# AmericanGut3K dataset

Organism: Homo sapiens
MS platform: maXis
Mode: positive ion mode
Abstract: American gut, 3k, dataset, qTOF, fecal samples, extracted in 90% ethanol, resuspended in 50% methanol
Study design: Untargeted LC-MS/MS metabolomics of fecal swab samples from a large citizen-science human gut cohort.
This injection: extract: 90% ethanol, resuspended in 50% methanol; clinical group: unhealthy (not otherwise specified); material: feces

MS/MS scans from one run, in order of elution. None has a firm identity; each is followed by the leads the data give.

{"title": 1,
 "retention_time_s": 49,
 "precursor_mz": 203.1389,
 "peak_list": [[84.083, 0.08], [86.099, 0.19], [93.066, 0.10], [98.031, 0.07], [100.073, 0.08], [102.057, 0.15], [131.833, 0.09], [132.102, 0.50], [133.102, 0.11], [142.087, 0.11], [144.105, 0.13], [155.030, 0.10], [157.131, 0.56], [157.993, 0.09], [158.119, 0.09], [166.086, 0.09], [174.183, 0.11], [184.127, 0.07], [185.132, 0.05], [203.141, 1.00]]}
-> Small ions: 142.087 C7H12NO2+, 132.102 C6H14NO2+. No formula scored well. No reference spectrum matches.

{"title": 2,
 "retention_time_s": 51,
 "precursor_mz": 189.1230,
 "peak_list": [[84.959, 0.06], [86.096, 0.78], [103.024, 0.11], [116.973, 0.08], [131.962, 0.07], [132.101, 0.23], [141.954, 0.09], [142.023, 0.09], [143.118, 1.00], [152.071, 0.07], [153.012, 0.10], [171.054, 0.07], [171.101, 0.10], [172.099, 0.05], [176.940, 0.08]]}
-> [M+H]+ of C8H16N2O3; probably Gly-Leu, CC(C)CC(NC(=O)CN)C(=O)O or a near isomer. Class: Carboxylic acids and derivatives. This scan alone may not settle the call.
Structure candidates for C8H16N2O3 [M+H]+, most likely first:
- Gly-Leu, CC(C)CC(NC(=O)CN)C(=O)O: 76%
- Gly-Ile, CCC(C)C(NC(=O)CN)C(=O)O: 3%
- something else: 21%
Annotated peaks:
- m/z 86.096 C5H12N+
- m/z 132.101 C6H14NO2+
- m/z 143.118 C7H15N2O+

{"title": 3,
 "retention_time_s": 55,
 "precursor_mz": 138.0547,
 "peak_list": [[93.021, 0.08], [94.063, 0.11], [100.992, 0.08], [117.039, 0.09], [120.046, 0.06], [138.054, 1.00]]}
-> Ion formula C7H8NO2+; adduct and structure open.

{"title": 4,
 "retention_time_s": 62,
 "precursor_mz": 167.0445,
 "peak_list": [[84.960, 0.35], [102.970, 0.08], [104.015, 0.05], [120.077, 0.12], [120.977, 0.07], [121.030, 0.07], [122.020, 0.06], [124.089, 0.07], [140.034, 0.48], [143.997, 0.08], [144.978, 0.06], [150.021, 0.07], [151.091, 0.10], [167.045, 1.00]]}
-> Ion formula C7H7N2O3+; adduct and structure open. This scan alone may not settle the call.

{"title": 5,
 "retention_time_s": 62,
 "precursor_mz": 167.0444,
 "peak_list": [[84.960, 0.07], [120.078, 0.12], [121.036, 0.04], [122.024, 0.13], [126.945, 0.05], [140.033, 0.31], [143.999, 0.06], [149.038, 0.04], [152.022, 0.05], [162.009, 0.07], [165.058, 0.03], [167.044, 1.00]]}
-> Best ion formula, uncertain: C7H7N2O3+. This scan alone may not settle the call.

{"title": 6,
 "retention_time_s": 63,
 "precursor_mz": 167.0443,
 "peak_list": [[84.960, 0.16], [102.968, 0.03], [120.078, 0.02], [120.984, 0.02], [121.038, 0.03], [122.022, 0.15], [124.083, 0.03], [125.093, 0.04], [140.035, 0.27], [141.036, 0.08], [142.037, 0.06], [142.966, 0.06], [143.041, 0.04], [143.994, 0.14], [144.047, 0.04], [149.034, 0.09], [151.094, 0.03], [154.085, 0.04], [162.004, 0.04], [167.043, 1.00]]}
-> Mass differences fit H2O to 149.034, CH3NO to 122.022, CH2O2 to 121.038. Small ions: 140.035 C6H6NO3+. No formula scored well. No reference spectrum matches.

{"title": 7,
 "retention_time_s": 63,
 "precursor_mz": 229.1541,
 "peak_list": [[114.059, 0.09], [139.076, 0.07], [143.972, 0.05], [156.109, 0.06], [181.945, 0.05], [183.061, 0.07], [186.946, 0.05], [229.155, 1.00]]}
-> Best ion formula, uncertain: C11H21N2O3+. This scan alone may not settle the call.

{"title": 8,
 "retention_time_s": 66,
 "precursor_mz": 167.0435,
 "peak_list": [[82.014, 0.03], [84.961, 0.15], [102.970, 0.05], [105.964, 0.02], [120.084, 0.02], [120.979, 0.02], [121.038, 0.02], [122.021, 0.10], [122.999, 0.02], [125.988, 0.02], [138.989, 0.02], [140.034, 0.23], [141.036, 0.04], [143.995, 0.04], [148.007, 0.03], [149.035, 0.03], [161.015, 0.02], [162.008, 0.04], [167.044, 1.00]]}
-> Mass differences fit CH3NO to 122.021. Small ions: 140.034 C6H6NO3+. No formula scored well. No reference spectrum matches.
